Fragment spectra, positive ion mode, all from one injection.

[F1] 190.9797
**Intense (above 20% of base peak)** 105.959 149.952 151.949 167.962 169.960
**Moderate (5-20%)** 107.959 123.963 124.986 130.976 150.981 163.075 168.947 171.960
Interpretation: Reads as inorganic or metal-containing ion. It comes off at 367 s.

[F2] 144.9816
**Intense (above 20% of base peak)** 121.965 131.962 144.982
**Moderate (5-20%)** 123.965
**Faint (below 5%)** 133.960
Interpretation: Reads as inorganic or metal-containing ion. It comes off at 382 s.

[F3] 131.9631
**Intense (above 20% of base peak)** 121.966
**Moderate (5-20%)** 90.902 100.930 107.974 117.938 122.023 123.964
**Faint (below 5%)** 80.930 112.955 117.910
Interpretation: Reads as inorganic or metal-containing ion. It comes off at 396 s.

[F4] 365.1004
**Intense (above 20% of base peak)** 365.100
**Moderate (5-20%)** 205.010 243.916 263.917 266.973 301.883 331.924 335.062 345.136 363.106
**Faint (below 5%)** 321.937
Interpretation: Ion formula probably C19H18NaO6+. A better scan would help confirm this. It comes off at 318 s.

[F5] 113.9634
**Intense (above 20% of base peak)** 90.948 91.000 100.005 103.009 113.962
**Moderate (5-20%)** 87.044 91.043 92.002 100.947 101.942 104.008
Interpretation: Reads as inorganic or metal-containing ion. A better scan would help confirm this. It comes off at 389 s.

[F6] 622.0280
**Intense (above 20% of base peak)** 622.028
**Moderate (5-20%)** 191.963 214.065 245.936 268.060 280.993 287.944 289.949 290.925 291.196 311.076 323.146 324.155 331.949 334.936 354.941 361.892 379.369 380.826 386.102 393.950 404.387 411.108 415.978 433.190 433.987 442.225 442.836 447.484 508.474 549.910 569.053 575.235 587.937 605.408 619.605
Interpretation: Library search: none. No confident formula. It comes off at 351 s.

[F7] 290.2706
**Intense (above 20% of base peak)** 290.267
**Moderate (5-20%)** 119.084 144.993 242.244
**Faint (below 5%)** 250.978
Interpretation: Ion formula probably C16H36NO3+. A better scan would help confirm this. It comes off at 330 s.

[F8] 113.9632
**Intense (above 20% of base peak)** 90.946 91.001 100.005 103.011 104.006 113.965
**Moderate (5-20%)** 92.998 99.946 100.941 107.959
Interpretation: Reads as inorganic or metal-containing ion. A better scan would help confirm this. It comes off at 358 s.

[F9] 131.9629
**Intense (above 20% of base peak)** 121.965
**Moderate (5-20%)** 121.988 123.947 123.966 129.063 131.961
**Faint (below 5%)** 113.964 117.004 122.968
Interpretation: Reads as inorganic or metal-containing ion. A better scan would help confirm this. It comes off at 334 s.

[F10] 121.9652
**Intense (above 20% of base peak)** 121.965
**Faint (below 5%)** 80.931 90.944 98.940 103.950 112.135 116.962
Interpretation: Reads as inorganic or metal-containing ion. A better scan would help confirm this. It comes off at 328 s.

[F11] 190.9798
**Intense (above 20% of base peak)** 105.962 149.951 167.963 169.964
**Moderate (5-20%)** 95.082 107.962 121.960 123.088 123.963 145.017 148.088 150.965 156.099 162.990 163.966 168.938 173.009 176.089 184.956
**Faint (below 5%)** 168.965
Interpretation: Reads as inorganic or metal-containing ion. It comes off at 340 s.

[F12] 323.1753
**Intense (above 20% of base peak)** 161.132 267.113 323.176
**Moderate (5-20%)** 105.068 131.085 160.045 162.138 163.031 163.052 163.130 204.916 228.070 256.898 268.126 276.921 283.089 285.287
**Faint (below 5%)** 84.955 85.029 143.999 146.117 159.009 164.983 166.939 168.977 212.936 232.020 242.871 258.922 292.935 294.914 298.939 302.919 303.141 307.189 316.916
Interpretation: Likely formula C20H22N2O2 ([M+H]+, ion C20H23N2O2+). It comes off at 403 s.
Chance of each structure for C20H22N2O2 [M+H]+: 9% 4-[2-(4-tert-butylphenyl)ethoxy]-1H-quinazolin-2-one, CC(C)(C)c1ccc(CCOc2nc(=O)[nH]c3ccccc23)cc1; 8% N-[2-(4-tert-butylphenyl)ethyl]-2-cyano-4-hydroxybenzamide, CC(C)(C)c1ccc(CCNC(=O)c2ccc(O)cc2C#N)cc1; 83% other
Fragment ions: 131.085 C10H11+ loss of C10H12N2O2; 146.117 C7H16NO2+ loss of C13H7N; 161.132 C12H17+ loss of C8H6N2O2; 267.113 C16H15N2O2+ loss of C4H8; 323.176 precursor

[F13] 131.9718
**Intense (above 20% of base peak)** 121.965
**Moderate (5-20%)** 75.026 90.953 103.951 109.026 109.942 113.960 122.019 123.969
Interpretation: Reads as inorganic or metal-containing ion. It comes off at 320 s.

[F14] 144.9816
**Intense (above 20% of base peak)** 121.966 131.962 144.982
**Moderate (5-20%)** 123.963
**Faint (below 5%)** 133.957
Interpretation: Reads as inorganic or metal-containing ion. It comes off at 349 s.

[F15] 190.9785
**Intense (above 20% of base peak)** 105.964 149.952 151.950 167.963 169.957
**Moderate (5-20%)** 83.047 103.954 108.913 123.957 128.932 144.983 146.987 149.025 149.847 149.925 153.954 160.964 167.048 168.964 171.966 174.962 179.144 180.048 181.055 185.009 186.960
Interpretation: Reads as inorganic or metal-containing ion. It comes off at 402 s.

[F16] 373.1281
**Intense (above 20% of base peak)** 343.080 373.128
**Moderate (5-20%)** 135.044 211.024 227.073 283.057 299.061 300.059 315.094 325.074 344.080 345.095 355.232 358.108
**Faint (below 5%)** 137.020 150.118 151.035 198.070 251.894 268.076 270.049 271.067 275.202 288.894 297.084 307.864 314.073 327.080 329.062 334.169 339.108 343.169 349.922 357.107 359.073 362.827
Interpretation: Tentatively Tangeritin, COc1ccc(-c2cc(=O)c3c(OC)c(OC)c(OC)c(OC)c3o2)cc1 or a related isomer (C20H20O7, [M+H]+). It comes off at 344 s.
Chance of each structure for C20H20O7 [M+H]+: 28% Tangeritin, COc1ccc(-c2cc(=O)c3c(OC)c(OC)c(OC)c(OC)c3o2)cc1; 72% other
Fragment ions: 135.044 C8H7O2+; 211.024 C9H7O6+ loss of C11H14O; 343.080 C18H15O7+ loss of C2H6; 345.095 C18H17O7+ loss of C2H4; 373.128 precursor

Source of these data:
Source: Citrus sinensis
Instrument: maXis 4G
Preparation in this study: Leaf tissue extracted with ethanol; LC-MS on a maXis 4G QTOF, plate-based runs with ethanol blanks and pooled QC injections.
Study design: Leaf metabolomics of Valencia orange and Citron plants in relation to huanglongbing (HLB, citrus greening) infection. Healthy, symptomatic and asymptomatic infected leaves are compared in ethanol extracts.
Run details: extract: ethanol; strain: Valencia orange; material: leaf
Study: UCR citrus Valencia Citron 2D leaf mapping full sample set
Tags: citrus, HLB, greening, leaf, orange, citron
